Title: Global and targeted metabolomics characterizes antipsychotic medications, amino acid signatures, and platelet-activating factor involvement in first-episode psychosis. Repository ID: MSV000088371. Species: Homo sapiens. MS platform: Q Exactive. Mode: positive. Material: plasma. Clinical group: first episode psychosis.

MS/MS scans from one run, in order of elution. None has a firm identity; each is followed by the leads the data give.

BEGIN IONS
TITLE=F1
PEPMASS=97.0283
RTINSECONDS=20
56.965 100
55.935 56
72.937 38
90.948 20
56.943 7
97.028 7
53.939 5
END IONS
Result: Likely inorganic or metal-containing ion. Confidence 0.80.

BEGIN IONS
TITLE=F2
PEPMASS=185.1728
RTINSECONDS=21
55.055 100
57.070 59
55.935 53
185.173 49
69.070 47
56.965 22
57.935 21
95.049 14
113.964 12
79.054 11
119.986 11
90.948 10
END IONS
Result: Ion formula C11H22NO+; adduct and structure open. What was isolated is the M+1 isotope of that ion. Confidence 0.95.

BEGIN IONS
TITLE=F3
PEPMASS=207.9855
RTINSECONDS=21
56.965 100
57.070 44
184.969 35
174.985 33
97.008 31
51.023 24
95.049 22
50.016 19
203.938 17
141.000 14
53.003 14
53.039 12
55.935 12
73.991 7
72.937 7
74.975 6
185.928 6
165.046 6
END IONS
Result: No formula scored well. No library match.

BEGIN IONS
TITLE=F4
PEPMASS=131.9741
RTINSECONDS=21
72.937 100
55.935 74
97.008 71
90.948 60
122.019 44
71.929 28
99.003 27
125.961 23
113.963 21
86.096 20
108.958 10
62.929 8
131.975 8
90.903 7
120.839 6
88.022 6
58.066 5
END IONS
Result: Likely inorganic or metal-containing ion. Confidence 0.80.

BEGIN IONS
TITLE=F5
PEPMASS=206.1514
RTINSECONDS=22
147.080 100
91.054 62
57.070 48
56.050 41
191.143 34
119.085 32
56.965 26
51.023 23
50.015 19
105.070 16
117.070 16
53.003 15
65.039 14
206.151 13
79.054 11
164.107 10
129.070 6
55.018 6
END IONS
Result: Best ion formula, uncertain: C11H21NNaO+. Another ion of the same compound would help confirm this. Confidence 0.79.

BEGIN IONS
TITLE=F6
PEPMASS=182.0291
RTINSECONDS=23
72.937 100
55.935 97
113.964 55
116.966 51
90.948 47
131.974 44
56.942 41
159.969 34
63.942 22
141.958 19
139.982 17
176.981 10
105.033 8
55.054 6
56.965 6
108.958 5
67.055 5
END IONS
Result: Likely inorganic or metal-containing ion. Confidence 0.80.

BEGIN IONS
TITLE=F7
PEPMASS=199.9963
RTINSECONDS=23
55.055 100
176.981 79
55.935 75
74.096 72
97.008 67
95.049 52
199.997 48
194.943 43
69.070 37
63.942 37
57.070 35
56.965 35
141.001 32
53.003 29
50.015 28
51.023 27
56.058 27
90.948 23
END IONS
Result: No formula scored well. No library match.

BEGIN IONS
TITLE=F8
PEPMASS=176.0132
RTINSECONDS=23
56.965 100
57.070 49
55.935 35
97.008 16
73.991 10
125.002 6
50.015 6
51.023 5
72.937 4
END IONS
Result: Low-mass fragments fit 51.023 C4H3+. No formula scored well. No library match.

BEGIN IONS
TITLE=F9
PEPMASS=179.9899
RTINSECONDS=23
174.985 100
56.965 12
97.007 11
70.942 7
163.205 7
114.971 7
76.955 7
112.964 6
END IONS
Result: Likely inorganic or metal-containing ion. Confidence 0.80.

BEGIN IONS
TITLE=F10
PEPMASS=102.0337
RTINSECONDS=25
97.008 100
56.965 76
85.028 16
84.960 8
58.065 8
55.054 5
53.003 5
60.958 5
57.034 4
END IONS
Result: No formula scored well. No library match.

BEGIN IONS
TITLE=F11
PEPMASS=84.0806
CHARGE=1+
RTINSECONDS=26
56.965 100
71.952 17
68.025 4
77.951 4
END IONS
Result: Ion formula C5H10N+; adduct and structure open. This scan alone may not settle the call. Much of the strong signal is not assigned to this ion.

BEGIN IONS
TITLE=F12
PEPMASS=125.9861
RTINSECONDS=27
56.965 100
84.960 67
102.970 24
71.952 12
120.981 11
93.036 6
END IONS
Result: Likely inorganic or metal-containing ion. Confidence 0.80.

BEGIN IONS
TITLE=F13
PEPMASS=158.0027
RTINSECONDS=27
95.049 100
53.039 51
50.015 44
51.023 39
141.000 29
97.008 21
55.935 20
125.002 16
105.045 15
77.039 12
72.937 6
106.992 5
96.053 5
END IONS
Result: Low-mass fragments fit 53.039 C4H5+, 51.023 C4H3+. No formula scored well. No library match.

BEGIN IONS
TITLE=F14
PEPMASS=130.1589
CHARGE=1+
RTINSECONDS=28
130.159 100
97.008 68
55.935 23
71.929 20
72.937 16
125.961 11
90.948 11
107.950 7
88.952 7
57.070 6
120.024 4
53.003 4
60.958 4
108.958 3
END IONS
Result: Best ion formula, uncertain: C8H20N+. The call may need more than this one scan. Much of the strong signal is not assigned to this ion.

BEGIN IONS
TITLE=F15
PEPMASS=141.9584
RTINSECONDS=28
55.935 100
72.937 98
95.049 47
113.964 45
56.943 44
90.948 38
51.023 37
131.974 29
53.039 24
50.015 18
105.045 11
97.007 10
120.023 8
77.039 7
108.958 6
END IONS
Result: Probably not a sample metabolite as such: iron adduct ion, FeC3H4NO2+. Confidence 0.97.
